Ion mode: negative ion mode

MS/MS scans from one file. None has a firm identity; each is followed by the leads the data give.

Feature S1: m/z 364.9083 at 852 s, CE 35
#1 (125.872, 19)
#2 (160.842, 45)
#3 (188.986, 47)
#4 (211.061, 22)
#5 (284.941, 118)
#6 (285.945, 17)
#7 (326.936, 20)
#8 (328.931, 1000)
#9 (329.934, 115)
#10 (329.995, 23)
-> Likely inorganic or metal-containing ion. Confidence 0.65.

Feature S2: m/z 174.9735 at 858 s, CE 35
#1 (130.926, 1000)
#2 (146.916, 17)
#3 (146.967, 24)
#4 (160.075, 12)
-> Likely inorganic or metal-containing ion. Confidence 0.65.

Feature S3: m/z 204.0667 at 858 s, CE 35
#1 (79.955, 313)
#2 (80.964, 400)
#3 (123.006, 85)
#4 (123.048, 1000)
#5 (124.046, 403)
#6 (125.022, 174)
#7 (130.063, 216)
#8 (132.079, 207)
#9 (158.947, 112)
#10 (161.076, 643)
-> Best ion formula, uncertain: C11H10NO3-. The call may need more than this one scan. Much of the strong signal is not assigned to this ion.

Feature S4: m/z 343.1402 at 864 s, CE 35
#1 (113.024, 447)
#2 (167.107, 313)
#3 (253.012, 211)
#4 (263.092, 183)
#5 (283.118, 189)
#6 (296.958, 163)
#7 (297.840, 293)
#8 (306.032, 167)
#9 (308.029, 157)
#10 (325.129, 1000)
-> Best ion formula, uncertain: C16H23O8-. Confidence 0.80.
Annotated peaks: 113.024 = C5H5O3-; 167.107 = C10H15O2-; 263.092 = C14H15O5- (loss of C2H8O3); 283.118 = C14H19O6- (loss of C2H4O2); 325.129 = C16H21O7- (loss of H2O)

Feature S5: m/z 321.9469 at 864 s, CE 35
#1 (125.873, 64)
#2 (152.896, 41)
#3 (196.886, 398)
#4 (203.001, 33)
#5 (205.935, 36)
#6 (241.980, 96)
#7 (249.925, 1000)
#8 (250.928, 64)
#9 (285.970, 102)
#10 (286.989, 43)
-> Likely inorganic or metal-containing ion. Confidence 0.65.

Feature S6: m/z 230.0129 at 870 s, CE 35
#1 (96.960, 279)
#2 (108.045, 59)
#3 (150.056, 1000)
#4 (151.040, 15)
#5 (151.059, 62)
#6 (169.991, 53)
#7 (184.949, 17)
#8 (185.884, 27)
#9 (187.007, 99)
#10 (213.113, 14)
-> [M-H]- of C8H9NO5S, probably Paracetamol sulfate, CC(=O)Nc1ccc(OS(=O)(=O)O)cc1. Confidence 0.82.
Candidates for C8H9NO5S [M-H]-, with the chance of each: Paracetamol sulfate, CC(=O)Nc1ccc(OS(=O)(=O)O)cc1 (82%); other (18%)
Annotated peaks: 96.960 = HO4S- hydrogen sulfate; 108.045 = C6H6NO-; 150.056 = C8H8NO2- (loss of SO3); 169.991 = C6H4NO3S- (loss of C2H4O2); 187.007 = C7H7O4S- (loss of HNCO)

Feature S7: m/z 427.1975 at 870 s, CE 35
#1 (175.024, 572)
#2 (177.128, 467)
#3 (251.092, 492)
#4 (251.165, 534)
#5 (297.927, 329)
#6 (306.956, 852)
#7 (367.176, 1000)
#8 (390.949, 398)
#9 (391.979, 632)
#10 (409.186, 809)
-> Best ion formula, uncertain: C21H31O9-. Confidence 0.75.
Annotated peaks: 175.024 = C6H7O6-; 177.128 = C12H17O-; 251.092 = C13H15O5-; 251.165 = C15H23O3-; 367.176 = C19H27O7- (loss of C2H4O2); 409.186 = C21H29O8- (loss of H2O)

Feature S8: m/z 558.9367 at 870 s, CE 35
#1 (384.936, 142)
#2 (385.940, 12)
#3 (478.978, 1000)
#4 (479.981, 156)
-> Likely inorganic or metal-containing ion. Confidence 0.80.

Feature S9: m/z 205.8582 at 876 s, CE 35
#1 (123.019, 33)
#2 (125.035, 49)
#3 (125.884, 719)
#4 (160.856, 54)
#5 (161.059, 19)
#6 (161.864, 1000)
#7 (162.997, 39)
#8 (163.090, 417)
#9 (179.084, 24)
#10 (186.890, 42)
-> Likely inorganic or metal-containing ion. Confidence 0.80.

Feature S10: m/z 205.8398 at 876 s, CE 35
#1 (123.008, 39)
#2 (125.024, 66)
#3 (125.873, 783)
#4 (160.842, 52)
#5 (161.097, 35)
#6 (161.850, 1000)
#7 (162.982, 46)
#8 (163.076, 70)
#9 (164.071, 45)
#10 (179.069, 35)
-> Likely inorganic or metal-containing ion. Confidence 0.80.

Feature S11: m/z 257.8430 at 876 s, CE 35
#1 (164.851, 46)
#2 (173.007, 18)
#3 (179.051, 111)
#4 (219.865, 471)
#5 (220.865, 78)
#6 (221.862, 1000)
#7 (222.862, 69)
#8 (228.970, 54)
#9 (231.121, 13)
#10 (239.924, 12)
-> Likely inorganic or metal-containing ion. Confidence 0.80.

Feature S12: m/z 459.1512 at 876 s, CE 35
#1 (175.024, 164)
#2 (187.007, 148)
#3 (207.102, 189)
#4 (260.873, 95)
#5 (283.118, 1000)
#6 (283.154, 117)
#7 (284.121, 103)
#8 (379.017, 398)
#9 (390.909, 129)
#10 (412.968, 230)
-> Best ion formula, uncertain: C20H27O12-. Confidence 0.55.
Annotated peaks: 175.024 = C6H7O6-; 207.102 = C12H15O3-; 283.118 = C14H19O6-; 283.154 = C15H23O5-

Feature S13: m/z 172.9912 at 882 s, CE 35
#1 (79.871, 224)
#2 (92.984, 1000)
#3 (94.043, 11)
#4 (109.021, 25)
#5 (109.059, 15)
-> Likely inorganic or metal-containing ion. Confidence 0.65.

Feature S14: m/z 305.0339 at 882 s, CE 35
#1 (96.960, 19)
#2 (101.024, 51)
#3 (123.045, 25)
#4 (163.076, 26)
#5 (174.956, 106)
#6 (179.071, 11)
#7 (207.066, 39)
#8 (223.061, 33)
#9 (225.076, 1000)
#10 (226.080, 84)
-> Tentatively 4-hydroxy-5-(4-hydroxy-3-sulfooxyphenyl)pentanoic acid, O=C(O)CCC(O)Cc1ccc(O)c(OS(=O)(=O)O)c1 or a related isomer (C11H14O8S, [M-H]-). Class: Fatty Acyls. Confidence 0.51.
Candidates for C11H14O8S [M-H]-, with the chance of each: 4-Hydroxy-5-(3',4'-dihydroxyphenyl)-valeric acid 4'-sulfate, O=C(O)CCC(O)Cc1ccc(OS(=O)(=O)O)c(O)c1 (9%); 4-hydroxy-5-(4-hydroxy-3-sulfooxyphenyl)pentanoic acid, O=C(O)CCC(O)Cc1ccc(O)c(OS(=O)(=O)O)c1 (7%); other (84%)
Annotated peaks: 101.024 = C4H5O3-; 174.956 = CH3O8S-; 225.076 = C11H13O5- (loss of SO3)

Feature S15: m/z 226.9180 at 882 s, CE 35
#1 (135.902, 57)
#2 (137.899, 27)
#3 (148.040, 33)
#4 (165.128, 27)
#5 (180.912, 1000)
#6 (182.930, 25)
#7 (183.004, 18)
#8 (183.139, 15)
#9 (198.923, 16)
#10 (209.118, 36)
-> Likely inorganic or metal-containing ion. Confidence 0.80.

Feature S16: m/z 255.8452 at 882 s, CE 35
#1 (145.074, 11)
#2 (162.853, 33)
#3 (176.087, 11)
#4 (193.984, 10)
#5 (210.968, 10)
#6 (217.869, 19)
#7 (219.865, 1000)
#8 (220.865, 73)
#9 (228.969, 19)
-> Likely inorganic or metal-containing ion. Confidence 0.80.

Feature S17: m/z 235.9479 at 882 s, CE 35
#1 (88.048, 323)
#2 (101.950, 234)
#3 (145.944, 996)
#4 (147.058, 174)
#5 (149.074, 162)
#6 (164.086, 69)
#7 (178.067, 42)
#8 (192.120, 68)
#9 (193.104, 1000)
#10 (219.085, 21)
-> Likely inorganic or metal-containing ion. Confidence 0.80.

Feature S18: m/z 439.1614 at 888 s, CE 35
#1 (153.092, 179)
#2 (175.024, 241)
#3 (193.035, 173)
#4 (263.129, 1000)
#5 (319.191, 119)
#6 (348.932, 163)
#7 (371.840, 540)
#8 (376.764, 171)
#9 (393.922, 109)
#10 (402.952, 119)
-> Best ion formula, uncertain: C21H27O10-. Confidence 0.60.
Annotated peaks: 153.092 = C9H13O2-; 175.024 = C6H7O6-; 193.035 = C6H9O7-; 263.129 = C15H19O4-

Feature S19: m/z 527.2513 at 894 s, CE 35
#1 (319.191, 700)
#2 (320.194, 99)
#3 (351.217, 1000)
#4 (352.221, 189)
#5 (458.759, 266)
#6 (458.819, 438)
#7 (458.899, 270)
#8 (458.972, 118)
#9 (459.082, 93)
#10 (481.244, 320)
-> Best ion formula, uncertain: C26H39O11-. Confidence 0.59.
Annotated peaks: 319.191 = C19H27O4-; 351.217 = C20H31O5-; 481.244 = C25H37O9- (loss of CH2O2)

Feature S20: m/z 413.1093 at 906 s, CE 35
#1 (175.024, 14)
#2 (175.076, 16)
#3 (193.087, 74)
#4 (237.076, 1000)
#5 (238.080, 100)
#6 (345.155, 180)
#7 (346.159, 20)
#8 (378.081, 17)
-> Best ion formula, uncertain: C18H21O11-. Confidence 0.62.
Candidates for C18H22O11 [M-H]-, with the chance of each: COc1cc(CC2CCC(=O)O2)cc(OC2OC(C(=O)O)C(O)C(O)C2O)c1O (16%); COc1cc(CC2CCC(=O)O2)cc(O)c1OC1OC(C(=O)O)C(O)C(O)C1O (5%); other (79%)
Annotated peaks: 193.087 = C11H13O3-; 237.076 = C12H13O5-

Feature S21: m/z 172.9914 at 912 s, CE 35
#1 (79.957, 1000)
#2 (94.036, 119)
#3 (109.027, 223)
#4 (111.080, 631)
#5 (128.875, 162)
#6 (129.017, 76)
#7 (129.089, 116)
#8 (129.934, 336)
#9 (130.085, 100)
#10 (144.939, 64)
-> Likely formula C6H6O4S ([M-H]-, ion C6H5O4S-). Much of the strong signal is not assigned to this ion.

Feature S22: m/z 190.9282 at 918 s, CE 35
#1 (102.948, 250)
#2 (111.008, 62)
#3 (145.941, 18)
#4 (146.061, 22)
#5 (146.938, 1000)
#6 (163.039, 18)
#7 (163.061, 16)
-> Likely inorganic or metal-containing ion. Confidence 0.65.

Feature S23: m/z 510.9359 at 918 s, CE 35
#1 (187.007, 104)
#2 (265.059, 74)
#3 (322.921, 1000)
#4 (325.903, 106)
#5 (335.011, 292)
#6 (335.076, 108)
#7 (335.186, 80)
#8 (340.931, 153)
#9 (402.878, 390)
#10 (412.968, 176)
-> Likely inorganic or metal-containing ion. Confidence 0.80.

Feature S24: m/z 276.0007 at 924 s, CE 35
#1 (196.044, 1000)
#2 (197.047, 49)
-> Best ion formula, uncertain: C9H10NO5S2-. Confidence 0.67.
Annotated peaks: 196.044 = C9H10NO2S- (loss of SO3)

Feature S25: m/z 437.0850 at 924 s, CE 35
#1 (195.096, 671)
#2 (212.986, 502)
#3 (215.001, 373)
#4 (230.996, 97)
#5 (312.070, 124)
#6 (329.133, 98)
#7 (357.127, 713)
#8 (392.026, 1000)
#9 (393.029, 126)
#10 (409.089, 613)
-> Likely formula C19H22N2O6S2 ([M-H]-, ion C19H21N2O6S2-). Confidence 0.84.
Annotated peaks: 195.096 = C10H15N2S-; 212.986 = C8H5O5S-; 215.001 = C8H7O5S-; 230.996 = C8H7O6S-; 312.070 = C17H14NO3S-; 329.133 = C18H21N2O2S-; 357.127 = C19H21N2O3S- (loss of SO3); 392.026 = C17H14NO6S2- (loss of C2H7N); 409.089 = C18H21N2O5S2- (loss of CO)

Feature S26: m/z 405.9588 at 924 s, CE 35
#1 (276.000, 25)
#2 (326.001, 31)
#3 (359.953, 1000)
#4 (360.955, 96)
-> Likely inorganic or metal-containing ion. Confidence 0.65.

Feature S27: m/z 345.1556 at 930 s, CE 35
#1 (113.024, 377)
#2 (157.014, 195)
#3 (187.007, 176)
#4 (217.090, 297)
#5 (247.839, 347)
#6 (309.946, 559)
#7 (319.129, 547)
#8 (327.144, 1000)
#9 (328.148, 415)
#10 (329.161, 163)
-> Best ion formula, uncertain: C16H25O8-. Much of the strong signal is not assigned to this ion.

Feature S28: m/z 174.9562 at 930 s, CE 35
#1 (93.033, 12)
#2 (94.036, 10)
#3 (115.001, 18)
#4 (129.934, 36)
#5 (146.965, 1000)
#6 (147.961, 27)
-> Best ion formula, uncertain: CH5O6P2-. Much of the strong signal is not assigned to this ion.

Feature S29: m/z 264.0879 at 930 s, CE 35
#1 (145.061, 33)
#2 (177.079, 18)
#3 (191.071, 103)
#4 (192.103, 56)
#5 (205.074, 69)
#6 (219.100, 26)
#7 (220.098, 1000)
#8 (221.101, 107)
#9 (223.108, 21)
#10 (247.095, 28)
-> Likely formula C13H15NO5 ([M-H]-, ion C13H14NO5-). Confidence 0.81.
Annotated peaks: 191.071 = C11H11O3- (loss of C2H3NO2); 192.103 = C11H14NO2- (loss of C2O3); 220.098 = C12H14NO3- (loss of CO2)

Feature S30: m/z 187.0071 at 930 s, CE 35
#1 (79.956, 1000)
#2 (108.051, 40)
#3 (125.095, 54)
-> Best ion formula, uncertain: C7H7O4S-. Confidence 0.63.
